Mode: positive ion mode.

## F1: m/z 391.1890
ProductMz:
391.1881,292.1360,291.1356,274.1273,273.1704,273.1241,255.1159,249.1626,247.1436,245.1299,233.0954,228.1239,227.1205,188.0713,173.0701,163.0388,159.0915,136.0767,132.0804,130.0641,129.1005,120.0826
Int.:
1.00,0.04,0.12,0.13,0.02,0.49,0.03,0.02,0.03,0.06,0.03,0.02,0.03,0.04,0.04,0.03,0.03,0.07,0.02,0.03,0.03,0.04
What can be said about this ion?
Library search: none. Formula candidates: C17H31N2O6S+ 0.18. Neutral losses: C6H10O4 to 245.1299. Observed at 206 s.

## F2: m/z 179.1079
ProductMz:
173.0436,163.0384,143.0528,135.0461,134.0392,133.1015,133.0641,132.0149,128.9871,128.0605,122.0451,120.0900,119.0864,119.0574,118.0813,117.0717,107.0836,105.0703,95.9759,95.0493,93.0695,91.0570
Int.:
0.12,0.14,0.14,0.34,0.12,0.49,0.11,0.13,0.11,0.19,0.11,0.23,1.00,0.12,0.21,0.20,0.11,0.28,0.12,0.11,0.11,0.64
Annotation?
Best ion formula, uncertain: C11H15O2+. Some main peaks are unassigned, so the spectrum may be mixed. Observed at 215 s.

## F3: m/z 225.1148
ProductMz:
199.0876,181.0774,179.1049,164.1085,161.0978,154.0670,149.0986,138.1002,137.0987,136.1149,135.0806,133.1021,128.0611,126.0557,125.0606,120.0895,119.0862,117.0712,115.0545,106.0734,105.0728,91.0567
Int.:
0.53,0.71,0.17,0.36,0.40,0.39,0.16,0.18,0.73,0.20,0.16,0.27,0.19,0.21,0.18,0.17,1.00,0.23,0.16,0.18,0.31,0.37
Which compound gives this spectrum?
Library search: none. No confident formula. Neutral losses: CH2O2 + H2O to 161.0978. Small ions: 133.1021 C10H13+, 125.0606 C7H9O2+, 119.0862 C9H11+. Observed at 214 s.

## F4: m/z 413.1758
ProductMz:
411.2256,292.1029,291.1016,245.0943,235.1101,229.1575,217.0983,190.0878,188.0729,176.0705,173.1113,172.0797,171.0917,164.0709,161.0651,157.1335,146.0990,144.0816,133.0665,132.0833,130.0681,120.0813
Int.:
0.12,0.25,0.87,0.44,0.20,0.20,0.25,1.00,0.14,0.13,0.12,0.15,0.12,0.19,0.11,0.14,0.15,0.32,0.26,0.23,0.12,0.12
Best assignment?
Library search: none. No confident formula. Small ions: 144.0816 C10H10N+, 120.0813 C8H10N+. Observed at 227 s.

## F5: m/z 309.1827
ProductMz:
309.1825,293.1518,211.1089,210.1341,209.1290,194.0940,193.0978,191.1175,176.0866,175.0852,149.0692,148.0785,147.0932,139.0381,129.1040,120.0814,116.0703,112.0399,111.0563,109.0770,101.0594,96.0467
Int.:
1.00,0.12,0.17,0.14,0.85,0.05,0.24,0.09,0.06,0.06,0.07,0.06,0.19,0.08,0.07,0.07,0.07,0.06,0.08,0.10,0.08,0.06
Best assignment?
Best ion formula, uncertain: C16H25N2O4+. Observed at 180 s.
Fragment ions: 101.0594 C5H9O2+; 109.0770 C6H9N2+; 111.0563 C5H7N2O+ (loss of C11H18O3); 112.0399 C5H6NO2+ (loss of C11H19NO2); 116.0703 C5H10NO2+ (loss of C11H15NO2); 120.0814 C8H10N+ (loss of C8H15NO4); 139.0381 C7H7O3+ (loss of C9H18N2O); 149.0692 C8H9N2O+ (loss of C8H16O3); 175.0852 C10H11N2O+ (loss of C6H14O3); 191.1175 C11H15N2O+ (loss of C5H10O3); 193.0978 C10H13N2O2+ (loss of C6H12O2); 209.1290 C11H17N2O2+ (loss of C5H8O2); 211.1089 C10H15N2O3+ (loss of C6H10O); 309.1825 C16H25N2O4+ precursor

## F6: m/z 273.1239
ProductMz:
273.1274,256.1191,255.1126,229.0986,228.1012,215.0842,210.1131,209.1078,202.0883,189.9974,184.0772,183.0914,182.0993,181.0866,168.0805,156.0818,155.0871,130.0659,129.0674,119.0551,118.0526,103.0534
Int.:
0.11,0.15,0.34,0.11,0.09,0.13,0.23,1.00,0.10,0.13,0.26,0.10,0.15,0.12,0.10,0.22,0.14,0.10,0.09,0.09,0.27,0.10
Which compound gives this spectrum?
Best ion formula, uncertain: C15H17N2O3+. Observed at 182 s.
Fragment ions: 103.0534 C8H7+ (loss of C7H10N2O3); 130.0659 C9H8N+ (loss of C6H9NO3); 168.0805 C12H10N+ (loss of C3H7NO3); 181.0866 C10H13O3+ (loss of C5H4N2); 183.0914 C12H11N2+ (loss of C3H6O3); 209.1078 C14H13N2+ (loss of CH2O2 + H2O); 228.1012 C14H14NO2+ (loss of CH3NO); 255.1126 C15H15N2O2+ (loss of H2O)

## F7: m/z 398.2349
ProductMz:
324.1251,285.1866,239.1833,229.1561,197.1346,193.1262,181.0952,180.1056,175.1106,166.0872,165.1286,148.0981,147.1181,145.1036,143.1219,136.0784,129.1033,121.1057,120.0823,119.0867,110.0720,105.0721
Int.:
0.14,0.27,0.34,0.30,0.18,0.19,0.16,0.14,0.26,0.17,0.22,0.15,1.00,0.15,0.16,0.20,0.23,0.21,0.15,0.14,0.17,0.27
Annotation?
Best ion formula, uncertain: C24H32NO4+. A better scan would help confirm this. Some main peaks are unassigned, so the spectrum may be mixed. Observed at 232 s.

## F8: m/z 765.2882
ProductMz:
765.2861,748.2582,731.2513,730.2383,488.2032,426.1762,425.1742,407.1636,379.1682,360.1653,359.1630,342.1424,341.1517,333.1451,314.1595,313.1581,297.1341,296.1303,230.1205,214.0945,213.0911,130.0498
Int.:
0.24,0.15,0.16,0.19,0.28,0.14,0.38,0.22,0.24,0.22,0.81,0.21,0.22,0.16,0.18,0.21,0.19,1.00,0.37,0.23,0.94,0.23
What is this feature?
[M+H]+ of C34H44N4O16; a weak lead is NCc1cc(COc2ccc(CCNC(=O)CCC(NC(=O)CCC(NC(=O)C(O)CC(C(=O)O)C(CCC(=O)O)C(=O)O)C(=O)O)C(=O)O)cc2)co1 or something close to it. Observed at 192 s.
Chance of each structure for C34H44N4O16 [M+H]+: NCc1cc(COc2ccc(CCNC(=O)CCC(NC(=O)CCC(NC(=O)C(O)CC(C(=O)O)C(CCC(=O)O)C(=O)O)C(=O)O)C(=O)O)cc2)co1, p=12%; none of these, p=88%
Fragment ions: 130.0498 C5H8NO3+; 213.0911 C14H13O2+; 314.1595 C15H24NO6+; 342.1424 C18H20N3O4+; 730.2383 C34H40N3O15+ (loss of H2O + NH3); 748.2582 C34H42N3O16+ (loss of NH3); 765.2861 C34H45N4O16+ precursor

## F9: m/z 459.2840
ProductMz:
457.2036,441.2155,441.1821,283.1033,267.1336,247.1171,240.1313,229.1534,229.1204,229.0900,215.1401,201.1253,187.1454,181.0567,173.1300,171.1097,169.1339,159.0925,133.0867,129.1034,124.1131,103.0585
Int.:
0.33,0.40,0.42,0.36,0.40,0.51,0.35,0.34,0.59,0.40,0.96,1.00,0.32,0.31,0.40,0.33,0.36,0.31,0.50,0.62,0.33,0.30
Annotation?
Best ion formula, uncertain: C26H39N2O5+. Another ion of the same compound would help confirm this. Observed at 218 s.
Fragment ions: 124.1131 C8H14N+; 159.0925 C10H11N2+; 169.1339 C9H17N2O+; 201.1253 C14H17O+; 215.1401 C10H19N2O3+; 229.1204 C15H17O2+; 229.1534 C11H21N2O3+; 267.1336 C13H19N2O4+ (loss of C13H20O)

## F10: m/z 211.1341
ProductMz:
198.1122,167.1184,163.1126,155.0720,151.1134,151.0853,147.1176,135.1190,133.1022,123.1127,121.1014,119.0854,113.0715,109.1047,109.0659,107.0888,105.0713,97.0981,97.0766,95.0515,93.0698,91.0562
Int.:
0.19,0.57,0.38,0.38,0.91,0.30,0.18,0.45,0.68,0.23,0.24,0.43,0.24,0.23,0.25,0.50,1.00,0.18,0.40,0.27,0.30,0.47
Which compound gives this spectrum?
Best ion formula, uncertain: C12H19O3+. Some main peaks are unassigned, so the spectrum may be mixed. Observed at 211 s.

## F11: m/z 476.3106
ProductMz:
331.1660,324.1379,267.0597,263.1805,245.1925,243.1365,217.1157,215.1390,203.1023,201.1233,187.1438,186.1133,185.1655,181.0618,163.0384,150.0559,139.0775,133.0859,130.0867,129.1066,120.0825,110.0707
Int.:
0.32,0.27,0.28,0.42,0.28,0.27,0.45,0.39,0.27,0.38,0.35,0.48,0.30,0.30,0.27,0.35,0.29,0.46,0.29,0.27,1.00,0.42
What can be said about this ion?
Best ion formula, uncertain: C20H46NO11+. A better scan would help confirm this. Some main peaks are unassigned, so the spectrum may be mixed. Observed at 219 s.

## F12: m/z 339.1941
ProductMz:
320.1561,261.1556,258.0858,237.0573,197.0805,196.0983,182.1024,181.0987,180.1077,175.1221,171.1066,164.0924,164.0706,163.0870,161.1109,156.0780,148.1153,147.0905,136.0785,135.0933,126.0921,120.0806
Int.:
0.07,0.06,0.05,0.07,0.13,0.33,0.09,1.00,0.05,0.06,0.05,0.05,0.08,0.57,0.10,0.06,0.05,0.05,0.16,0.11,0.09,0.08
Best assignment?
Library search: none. No confident formula. Small ions: 126.0921 C7H12NO+, 120.0806 C8H10N+. Observed at 222 s.

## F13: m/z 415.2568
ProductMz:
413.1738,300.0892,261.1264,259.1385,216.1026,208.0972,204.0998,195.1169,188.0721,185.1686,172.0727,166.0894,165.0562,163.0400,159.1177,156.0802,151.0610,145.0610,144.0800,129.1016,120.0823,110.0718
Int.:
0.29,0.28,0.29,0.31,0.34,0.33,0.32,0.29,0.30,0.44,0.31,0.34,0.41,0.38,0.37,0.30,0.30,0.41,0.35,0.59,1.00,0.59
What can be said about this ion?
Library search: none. No confident formula. Small ions: 159.1177 C12H15+, 156.0802 C11H10N+. Observed at 206 s.

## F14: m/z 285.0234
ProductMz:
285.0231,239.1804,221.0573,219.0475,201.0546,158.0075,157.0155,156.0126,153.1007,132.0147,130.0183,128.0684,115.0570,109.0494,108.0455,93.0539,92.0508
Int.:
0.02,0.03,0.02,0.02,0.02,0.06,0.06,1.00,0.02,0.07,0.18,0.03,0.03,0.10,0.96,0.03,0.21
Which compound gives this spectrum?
Likely Sulfachloropyridazine, Nc1ccc(S(=O)(=O)Nc2ccc(Cl)nn2)cc1 (C10H9ClN4O2S, [M+H]+). Observed at 214 s.

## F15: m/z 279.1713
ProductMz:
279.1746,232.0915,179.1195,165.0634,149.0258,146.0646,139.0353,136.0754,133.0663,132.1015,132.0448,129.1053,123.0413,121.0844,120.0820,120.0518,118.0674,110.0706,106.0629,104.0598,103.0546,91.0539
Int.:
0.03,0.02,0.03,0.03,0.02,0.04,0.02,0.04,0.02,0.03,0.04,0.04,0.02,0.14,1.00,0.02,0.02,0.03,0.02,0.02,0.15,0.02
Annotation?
The ion is C15H23N2O3+. A better scan would help confirm this. Observed at 179 s.

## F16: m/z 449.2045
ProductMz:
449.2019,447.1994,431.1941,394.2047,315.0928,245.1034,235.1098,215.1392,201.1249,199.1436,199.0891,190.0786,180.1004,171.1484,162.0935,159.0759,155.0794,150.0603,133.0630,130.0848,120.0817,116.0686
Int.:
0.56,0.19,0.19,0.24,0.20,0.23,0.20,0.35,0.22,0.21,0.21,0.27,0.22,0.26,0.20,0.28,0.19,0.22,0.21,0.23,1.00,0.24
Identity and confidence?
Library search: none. No confident formula. Neutral losses: H2O to 431.1941. Small ions: 120.0817 C8H10N+. Observed at 197 s.

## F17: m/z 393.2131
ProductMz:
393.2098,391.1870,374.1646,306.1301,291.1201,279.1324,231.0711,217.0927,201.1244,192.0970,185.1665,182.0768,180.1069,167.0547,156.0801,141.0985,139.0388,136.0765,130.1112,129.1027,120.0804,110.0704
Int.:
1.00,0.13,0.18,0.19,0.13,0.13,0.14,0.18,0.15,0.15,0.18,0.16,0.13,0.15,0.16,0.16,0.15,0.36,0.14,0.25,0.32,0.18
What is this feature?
C19H29N4O5+; most likely C19H28N4O5 as [M+H]+. No structure assigned. A better scan would help confirm this. Observed at 192 s.
Fragment ions: 110.0704 C5H8N3+; 120.0804 C8H10N+; 129.1027 C6H13N2O+; 136.0765 C8H10NO+; 139.0388 C7H7O3+; 156.0801 C11H10N+; 167.0547 C6H7N4O2+; 182.0768 C4H12N3O5+; 192.0970 C6H14N3O4+; 201.1244 C9H17N2O3+ (loss of C10H12N2O2); 217.0927 C7H13N4O4+ (loss of C12H16O); 231.0711 C7H11N4O5+ (loss of C12H18); 279.1324 C14H19N2O4+ (loss of C5H10N2O); 393.2098 C19H29N4O5+ precursor

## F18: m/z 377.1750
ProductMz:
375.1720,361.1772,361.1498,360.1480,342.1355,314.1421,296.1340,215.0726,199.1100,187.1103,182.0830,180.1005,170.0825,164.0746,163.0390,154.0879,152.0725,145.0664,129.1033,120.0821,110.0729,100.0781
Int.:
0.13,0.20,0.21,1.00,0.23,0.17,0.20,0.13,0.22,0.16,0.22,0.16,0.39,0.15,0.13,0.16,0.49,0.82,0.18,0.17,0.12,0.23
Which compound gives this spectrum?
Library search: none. No confident formula. Neutral losses: NH3 to 360.1480, H2O + NH3 to 342.1355. Observed at 230 s.

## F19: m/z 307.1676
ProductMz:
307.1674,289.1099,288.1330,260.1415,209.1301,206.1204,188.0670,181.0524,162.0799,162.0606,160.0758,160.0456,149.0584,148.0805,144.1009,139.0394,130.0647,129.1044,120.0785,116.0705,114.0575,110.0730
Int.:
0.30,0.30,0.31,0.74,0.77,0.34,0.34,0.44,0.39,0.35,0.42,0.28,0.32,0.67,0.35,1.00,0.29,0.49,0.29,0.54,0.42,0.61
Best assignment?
Best ion formula, uncertain: C16H23N2O4+. A better scan would help confirm this. Observed at 186 s.

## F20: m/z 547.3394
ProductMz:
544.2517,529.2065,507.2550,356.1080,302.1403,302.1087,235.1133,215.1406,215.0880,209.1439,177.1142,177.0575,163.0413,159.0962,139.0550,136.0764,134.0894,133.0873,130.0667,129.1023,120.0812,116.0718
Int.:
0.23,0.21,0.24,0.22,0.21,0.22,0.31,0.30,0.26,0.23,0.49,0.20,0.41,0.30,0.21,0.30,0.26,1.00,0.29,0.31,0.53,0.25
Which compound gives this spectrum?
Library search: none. No confident formula. Small ions: 136.0764 C8H10NO+, 120.0812 C8H10N+. Observed at 237 s.

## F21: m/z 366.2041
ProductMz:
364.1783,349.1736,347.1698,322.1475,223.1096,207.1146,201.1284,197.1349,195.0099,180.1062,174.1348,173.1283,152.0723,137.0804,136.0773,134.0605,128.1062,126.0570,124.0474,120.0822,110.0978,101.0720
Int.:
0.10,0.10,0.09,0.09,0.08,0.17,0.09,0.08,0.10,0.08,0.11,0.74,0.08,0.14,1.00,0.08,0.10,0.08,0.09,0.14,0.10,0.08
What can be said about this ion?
The ion is C18H28N3O5+. A better scan would help confirm this. Observed at 184 s.

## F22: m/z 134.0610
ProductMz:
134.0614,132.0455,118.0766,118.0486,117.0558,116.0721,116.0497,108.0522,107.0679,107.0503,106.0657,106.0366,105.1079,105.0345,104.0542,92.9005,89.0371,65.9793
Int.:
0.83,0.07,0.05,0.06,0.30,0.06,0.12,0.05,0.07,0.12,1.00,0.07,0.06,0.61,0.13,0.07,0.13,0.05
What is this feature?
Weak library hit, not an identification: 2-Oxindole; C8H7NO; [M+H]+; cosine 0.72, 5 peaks. Formula candidates: C8H8NO+ 0.91. Assuming C8H8NO+: assigned ions: 116.0497 C8H6N+, 106.0657 C7H8N+, 105.0345 C7H5O+, 89.0371 C7H5+. Neutral losses: H2O to 116.0497, HCN to 107.0503, CO to 106.0657. Observed at 179 s.

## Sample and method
Organisms in the study include: Homo sapiens, Rattus norvegicus
Mass spectrometer: maXis
Preparation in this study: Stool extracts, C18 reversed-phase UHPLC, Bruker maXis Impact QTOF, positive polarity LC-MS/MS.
This injection: method: C18 RP-UHPLC, positive mode, Bruker maXis Impact; material: stool
Dataset: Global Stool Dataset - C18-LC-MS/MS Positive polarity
